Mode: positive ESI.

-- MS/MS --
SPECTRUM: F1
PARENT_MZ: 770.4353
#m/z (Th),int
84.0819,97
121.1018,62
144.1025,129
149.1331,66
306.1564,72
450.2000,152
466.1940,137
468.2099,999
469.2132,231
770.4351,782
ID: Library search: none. No formula scored well. Low-mass fragments fit 149.1331 C11H17+, 144.1025 C7H14NO2+, 121.1018 C9H13+. RT 5.3 min.

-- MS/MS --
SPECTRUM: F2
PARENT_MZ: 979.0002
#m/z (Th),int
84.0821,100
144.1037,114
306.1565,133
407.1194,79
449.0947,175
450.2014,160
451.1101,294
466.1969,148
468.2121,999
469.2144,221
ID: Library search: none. No formula scored well. RT 5.3 min.

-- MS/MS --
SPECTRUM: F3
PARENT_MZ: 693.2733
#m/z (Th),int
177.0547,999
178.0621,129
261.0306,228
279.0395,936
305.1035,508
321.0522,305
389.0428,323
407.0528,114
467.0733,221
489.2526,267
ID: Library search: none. No formula scored well. RT 5.3 min.

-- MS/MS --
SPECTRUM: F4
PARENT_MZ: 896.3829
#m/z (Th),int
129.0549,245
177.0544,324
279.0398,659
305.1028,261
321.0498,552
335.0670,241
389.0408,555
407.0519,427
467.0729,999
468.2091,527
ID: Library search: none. No formula scored well. Low-mass fragments fit 129.0549 C6H9O3+. RT 5.4 min.

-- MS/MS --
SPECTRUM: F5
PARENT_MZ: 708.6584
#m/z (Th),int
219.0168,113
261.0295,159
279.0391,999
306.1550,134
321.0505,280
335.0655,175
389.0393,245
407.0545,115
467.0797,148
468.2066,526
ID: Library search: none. No formula scored well. RT 5.4 min.

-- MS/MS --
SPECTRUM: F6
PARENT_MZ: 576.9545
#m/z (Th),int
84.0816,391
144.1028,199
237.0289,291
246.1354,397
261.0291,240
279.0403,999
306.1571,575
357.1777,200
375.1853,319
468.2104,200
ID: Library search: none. No formula scored well. Low-mass fragments fit 144.1028 C7H14NO2+, 84.0816 C5H10N+. RT 5.4 min.

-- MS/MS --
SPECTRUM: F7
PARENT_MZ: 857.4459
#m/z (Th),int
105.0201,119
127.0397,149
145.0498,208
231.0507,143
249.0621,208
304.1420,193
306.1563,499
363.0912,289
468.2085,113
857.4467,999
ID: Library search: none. No formula scored well. Low-mass fragments fit 127.0397 C6H7O3+. RT 5.4 min.

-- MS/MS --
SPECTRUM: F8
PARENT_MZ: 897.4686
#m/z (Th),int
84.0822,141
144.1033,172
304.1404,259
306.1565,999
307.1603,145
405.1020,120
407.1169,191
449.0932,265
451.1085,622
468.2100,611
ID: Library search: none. No formula scored well. RT 5.4 min.

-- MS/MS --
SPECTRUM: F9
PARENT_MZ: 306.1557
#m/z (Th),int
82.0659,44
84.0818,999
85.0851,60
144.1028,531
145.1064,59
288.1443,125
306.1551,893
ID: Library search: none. No formula scored well. Losses from the precursor: H2O to 288.1443, C6H10O5 to 144.1028. Low-mass fragments fit 144.1028 C7H14NO2+. RT 5.4 min.

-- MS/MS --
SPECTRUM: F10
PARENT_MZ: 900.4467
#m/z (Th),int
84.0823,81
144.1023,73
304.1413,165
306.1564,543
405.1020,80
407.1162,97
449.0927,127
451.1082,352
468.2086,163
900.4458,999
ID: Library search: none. No formula scored well. Low-mass fragments fit 144.1023 C7H14NO2+. RT 5.4 min.

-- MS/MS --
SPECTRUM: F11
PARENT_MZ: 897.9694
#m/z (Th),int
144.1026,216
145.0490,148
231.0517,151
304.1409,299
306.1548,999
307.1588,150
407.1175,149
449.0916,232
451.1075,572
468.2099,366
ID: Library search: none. No formula scored well. Low-mass fragments fit 144.1026 C7H14NO2+. RT 5.4 min.

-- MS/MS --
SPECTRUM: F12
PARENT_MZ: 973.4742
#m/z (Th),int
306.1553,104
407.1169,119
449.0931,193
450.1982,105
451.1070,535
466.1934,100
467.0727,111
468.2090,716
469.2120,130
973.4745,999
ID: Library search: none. No formula scored well. RT 5.5 min.

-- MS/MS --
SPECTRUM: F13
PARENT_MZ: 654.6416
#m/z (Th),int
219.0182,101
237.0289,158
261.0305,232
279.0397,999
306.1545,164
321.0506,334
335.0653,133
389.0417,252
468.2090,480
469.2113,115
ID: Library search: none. No formula scored well. RT 5.5 min.

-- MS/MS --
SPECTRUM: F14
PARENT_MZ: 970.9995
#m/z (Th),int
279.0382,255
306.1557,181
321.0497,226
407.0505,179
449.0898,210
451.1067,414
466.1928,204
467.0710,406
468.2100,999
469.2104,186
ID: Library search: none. No formula scored well. RT 5.5 min.

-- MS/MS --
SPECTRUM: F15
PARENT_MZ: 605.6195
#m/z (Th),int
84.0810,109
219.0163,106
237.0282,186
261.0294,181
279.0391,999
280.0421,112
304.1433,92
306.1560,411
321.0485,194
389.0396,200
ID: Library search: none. No formula scored well. Low-mass fragments fit 84.0810 C5H10N+. RT 5.6 min.

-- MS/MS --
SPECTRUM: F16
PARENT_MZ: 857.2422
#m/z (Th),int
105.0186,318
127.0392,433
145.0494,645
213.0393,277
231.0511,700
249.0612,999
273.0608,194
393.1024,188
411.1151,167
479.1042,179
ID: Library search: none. No formula scored well. Low-mass fragments fit 127.0392 C6H7O3+, 105.0186 C3H5O4+. RT 5.6 min.

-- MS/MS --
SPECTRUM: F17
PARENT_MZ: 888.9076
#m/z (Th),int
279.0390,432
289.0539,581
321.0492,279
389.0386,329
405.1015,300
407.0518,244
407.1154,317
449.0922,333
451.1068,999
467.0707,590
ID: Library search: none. No formula scored well. RT 5.7 min.

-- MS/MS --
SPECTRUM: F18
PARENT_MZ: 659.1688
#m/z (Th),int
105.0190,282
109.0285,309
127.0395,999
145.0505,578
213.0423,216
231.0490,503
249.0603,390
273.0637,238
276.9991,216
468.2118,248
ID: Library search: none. No formula scored well. Low-mass fragments fit 127.0395 C6H7O3+, 109.0285 C6H5O2+, 105.0190 C3H5O4+. RT 5.7 min.

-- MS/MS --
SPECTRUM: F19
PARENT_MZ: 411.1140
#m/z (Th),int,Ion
85.0291,300,C4H5O2+
87.0085,365,C3H3O3+
97.0307,169,
99.0450,144,C5H7O2+
105.0176,395,C3H5O4+
109.0290,257,C6H5O2+
127.0393,999,C6H7O3+
145.0500,636,C6H9O4+
159.0306,222,
231.0499,387,C9H11O7+
ID: Ion formula probably C15H23O13+. Estimated probability 0.80. RT 5.7 min.
Structure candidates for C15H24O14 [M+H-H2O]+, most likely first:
- O=C(O)CC(=O)OCC1OC(OC2C(CO)OC(O)C(O)C2O)C(O)C(O)C1O (in silico), p=11%
- O=C(O)CC(=O)OCC1OC(OCC2OC(O)C(O)C(O)C2O)C(O)C(O)C1O (in silico), p=6%
- other, p=83%

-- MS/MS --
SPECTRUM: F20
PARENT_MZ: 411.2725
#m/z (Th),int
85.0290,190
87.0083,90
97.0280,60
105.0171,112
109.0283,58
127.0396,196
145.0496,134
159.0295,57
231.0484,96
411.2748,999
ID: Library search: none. Candidate ion formulas, none certain: C21H40NaO6+ (score 0.14, explains 73%). Low-mass fragments fit 127.0396 C6H7O3+, 87.0083 C3H3O3+, 85.0290 C4H5O2+. RT 5.7 min.

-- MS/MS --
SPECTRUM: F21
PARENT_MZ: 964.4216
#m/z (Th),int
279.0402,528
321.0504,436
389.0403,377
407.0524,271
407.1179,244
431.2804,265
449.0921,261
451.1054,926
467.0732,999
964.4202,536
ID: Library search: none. No formula scored well. RT 5.7 min.

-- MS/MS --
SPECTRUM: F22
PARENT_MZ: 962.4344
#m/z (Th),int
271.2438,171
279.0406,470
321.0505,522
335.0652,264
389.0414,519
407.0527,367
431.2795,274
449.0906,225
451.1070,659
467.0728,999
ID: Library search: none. No formula scored well. RT 5.7 min.

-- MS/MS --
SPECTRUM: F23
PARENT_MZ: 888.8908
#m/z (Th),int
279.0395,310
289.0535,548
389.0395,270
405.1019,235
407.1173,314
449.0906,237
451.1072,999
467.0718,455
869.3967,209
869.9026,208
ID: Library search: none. No formula scored well. RT 5.8 min.

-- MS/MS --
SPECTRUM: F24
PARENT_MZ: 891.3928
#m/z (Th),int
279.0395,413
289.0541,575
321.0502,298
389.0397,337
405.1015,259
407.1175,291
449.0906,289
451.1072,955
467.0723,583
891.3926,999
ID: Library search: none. No formula scored well. RT 5.8 min.

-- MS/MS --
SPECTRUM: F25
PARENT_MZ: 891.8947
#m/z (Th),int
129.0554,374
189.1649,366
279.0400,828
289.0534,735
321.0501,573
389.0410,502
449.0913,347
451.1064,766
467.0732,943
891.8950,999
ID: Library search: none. No formula scored well. Low-mass fragments fit 129.0554 C6H9O3+. RT 5.8 min.

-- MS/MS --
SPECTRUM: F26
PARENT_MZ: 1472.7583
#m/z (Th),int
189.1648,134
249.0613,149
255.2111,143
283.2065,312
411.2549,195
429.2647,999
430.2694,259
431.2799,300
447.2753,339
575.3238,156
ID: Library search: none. No formula scored well. RT 5.8 min.

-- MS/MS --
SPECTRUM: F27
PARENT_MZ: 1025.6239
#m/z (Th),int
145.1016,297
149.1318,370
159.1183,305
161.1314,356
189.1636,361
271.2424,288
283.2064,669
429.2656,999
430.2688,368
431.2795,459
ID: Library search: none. No formula scored well. Low-mass fragments fit 145.1016 C11H13+. RT 5.9 min.

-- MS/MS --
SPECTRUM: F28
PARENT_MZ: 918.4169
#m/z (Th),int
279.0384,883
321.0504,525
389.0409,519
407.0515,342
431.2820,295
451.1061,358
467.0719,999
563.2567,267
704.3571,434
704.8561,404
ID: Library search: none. No formula scored well. RT 5.9 min.

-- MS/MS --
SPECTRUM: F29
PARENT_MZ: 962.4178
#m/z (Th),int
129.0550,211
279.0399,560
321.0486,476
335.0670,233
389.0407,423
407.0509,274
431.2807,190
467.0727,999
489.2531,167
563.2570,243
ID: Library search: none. No formula scored well. Low-mass fragments fit 129.0550 C6H9O3+. RT 6.0 min.

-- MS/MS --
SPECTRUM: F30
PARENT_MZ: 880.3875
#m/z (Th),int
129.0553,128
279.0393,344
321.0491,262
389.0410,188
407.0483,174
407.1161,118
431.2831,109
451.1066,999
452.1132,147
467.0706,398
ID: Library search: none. No formula scored well. Low-mass fragments fit 129.0553 C6H9O3+. RT 6.0 min.

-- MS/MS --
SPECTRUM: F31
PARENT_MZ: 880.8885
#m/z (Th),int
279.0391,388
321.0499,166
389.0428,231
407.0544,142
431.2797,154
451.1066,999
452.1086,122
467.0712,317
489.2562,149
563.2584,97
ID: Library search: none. No formula scored well. RT 6.0 min.

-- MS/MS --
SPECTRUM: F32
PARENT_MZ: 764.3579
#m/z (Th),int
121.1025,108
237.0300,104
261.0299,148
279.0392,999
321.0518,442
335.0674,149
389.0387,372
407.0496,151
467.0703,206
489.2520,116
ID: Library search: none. No formula scored well. RT 6.0 min.

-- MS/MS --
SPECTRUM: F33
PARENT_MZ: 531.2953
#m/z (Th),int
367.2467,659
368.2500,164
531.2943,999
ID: Ion C28H44NaO8+, likely [M+Na]+ of C28H44O8; structure open. Another ion of the same compound would help confirm this. Estimated probability 0.79. RT 6.1 min.

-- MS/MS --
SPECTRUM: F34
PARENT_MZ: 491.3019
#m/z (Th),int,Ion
119.0503,54,C8H7O+
147.0445,999,C9H7O2+
148.0476,106,
165.0556,204,C9H9O3+
327.2540,108,C19H35O4+
ID: Ion C28H43O7+, likely [M+H]+ of C28H42O7; structure open. Estimated probability 0.85. RT 6.1 min.

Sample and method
Source given for the study: food metagenome
MS platform: maXis
Preparation in this study: Food samples extracted following Global FoodOmics protocol; analysed by untargeted LC-MS/MS on a maXis qTOF instrument; injection volume and dilution vary.
This injection: material: thai pepper; method: dilution 1x
Dataset: GFOP - subsets - Qemistree
Tags: food, global foodomics
